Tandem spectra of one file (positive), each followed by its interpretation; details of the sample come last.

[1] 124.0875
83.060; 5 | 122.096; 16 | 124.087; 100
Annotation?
Tentative composition C6H10N3+. RT = 991 s

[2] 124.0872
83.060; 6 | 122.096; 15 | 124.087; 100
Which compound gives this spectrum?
Tentative composition C6H10N3+. This scan alone may not settle the call. RT = 1040 s

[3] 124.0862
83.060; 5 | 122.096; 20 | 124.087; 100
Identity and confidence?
Tentative composition C6H10N3+. RT = 1077 s

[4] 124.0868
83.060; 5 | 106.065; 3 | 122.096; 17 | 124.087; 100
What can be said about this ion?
Tentative composition C6H10N3+. RT = 1122 s

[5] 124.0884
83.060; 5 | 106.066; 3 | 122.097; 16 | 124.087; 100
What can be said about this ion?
Tentative composition C6H10N3+. RT = 1131 s

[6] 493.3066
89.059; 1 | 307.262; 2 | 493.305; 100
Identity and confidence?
Tentative composition C30H41N2O4+. This scan alone may not settle the call. RT = 1138 s

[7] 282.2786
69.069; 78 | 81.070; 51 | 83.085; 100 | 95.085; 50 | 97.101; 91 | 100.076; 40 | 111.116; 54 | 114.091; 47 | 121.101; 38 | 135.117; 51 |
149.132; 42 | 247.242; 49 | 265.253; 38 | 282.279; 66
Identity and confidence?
Neutral losses: NH3 to 265.253, H2O + NH3 to 247.242. Likely formula C18H35NO ([M+H]+, ion C18H36NO+). Likely class: Fatty Acyls. RT = 1139 s

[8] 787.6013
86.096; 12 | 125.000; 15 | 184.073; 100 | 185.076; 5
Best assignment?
Tentative composition C44H85NO8P+. The selected precursor is its M+1 isotope peak. RT = 1141 s

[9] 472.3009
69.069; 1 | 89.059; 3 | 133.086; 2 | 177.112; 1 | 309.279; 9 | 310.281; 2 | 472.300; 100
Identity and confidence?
Low-mass fragments fit 89.059 C4H9O2+, 69.069 C5H9+. RT = 1199 s

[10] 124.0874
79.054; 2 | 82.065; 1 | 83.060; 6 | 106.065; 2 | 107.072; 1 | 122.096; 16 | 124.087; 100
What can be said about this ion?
Peaks explained: 83.060 C4H7N2+, 82.065 C5H8N+. Tentative composition C6H10N3+. RT = 1227 s

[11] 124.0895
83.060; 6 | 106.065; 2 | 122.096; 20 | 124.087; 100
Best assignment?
Likely formula C6H9N3 ([M+H]+, ion C6H10N3+). RT = 1242 s

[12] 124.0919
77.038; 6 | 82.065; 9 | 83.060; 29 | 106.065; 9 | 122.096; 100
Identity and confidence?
No confident match or formula. RT = 1246 s

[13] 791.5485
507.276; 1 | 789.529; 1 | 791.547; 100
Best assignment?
The ion is C40H80NaO13+. This ion alone may not settle the call. RT = 1268 s

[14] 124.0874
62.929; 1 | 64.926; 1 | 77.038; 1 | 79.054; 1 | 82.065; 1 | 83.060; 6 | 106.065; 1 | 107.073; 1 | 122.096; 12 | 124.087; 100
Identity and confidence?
Peaks explained: 83.060 C4H7N2+, 82.065 C5H8N+. Tentative composition C6H10N3+. RT = 1277 s

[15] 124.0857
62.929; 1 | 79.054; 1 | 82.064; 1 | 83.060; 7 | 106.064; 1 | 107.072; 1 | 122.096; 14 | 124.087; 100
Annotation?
Low-mass fragments fit 79.054 C6H7+. RT = 1281 s

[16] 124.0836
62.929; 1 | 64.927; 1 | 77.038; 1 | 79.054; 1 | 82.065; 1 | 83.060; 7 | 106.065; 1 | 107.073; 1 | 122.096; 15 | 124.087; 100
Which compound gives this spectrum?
Unassigned. RT = 1287 s

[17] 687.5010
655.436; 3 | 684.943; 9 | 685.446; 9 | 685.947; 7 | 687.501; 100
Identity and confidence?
Likely inorganic or metal-containing ion. RT = 1337 s

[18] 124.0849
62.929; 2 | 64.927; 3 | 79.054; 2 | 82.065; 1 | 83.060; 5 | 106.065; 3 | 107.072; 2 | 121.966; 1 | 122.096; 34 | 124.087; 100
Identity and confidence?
Low-mass fragments fit 83.060 C4H7N2+, 79.054 C6H7+. RT = 1339 s

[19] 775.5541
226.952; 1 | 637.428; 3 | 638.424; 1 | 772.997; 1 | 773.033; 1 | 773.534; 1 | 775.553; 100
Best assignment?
Tentative composition C40H80NaO12+. This ion alone may not settle the call. RT = 1344 s

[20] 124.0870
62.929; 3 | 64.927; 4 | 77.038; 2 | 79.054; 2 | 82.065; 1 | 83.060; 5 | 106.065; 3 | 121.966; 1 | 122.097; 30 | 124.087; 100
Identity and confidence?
Tentative composition C6H10N3+. This spectrum alone may not be enough to confirm it. RT = 1348 s

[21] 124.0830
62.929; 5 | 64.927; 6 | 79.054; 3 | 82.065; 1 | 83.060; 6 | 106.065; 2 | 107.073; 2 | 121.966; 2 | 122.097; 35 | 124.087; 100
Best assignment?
Unassigned. RT = 1370 s

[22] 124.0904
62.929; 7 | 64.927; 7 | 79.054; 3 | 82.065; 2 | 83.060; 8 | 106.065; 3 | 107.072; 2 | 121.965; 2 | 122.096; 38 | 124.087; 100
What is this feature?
Unknown. RT = 1371 s

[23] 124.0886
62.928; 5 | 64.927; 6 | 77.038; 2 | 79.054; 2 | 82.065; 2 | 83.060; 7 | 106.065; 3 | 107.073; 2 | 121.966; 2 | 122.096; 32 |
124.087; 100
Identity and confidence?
Low-mass fragments fit 83.060 C4H7N2+, 79.054 C6H7+. RT = 1372 s

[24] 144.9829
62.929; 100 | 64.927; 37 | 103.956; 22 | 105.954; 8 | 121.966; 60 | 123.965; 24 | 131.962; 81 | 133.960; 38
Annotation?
Likely inorganic or metal-containing ion. RT = 1373 s

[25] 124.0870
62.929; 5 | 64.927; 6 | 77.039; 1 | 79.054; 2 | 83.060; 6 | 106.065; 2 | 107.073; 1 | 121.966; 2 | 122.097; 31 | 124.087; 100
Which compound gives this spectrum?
Tentative composition C6H10N3+. This spectrum alone may not be enough to confirm it. RT = 1374 s

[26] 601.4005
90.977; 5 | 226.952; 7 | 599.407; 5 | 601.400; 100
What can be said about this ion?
Tentative composition C41H54NaO2+. This ion alone may not settle the call. RT = 1383 s

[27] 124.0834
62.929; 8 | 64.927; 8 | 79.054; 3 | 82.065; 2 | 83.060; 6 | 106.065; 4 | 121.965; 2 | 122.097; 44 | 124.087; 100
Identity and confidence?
Unassigned. RT = 1390 s

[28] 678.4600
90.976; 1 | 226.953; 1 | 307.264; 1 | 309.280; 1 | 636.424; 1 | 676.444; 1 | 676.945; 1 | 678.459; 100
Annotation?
Tentative composition C39H60N5O5+. This scan alone may not settle the call. RT = 1399 s

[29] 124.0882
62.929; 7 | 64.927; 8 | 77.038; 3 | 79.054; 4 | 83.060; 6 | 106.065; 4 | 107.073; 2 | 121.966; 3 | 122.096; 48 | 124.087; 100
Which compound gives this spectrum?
Tentative composition C6H10N3+. RT = 1403 s

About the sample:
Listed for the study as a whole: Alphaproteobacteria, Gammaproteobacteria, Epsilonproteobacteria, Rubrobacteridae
MS platform: maXis
Study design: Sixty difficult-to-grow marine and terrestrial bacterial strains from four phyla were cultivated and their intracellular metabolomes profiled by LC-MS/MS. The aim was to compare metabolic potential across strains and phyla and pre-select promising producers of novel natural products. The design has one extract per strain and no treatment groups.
Material: bacterial cells
Extract: acetone extract of biomass
Method: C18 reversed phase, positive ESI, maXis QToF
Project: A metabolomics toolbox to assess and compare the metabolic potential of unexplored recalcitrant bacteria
